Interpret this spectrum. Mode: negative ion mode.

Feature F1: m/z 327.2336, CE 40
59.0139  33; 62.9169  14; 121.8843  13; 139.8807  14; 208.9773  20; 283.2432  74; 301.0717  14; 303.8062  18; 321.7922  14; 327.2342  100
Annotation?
Composition C22H31O2-; not identified further. This scan alone may not settle the call. RT 11.9 min.

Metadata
Species: Homo sapiens
Instrument: Thermo Q Exactive HF-X Orbitrap
Preparation in this study: Cells extracted with methanol:acetonitrile:water (2:2:1), dried, reconstituted in 50% methanol; UPLC BEH C18, positive and negative ESI, Q Exactive HF-X, full scan 70-1050 m/z with data-dependent MS/MS.
Sample metadata: treatment: untreated control; method: reversed phase C18, negative mode; material: monocytes (cultured cells); sample source: Cultured cells; chromatography: Reversed phase; ACQUITY UPLC BEH C18 (100 x 2.1mm,1.7um)
Study: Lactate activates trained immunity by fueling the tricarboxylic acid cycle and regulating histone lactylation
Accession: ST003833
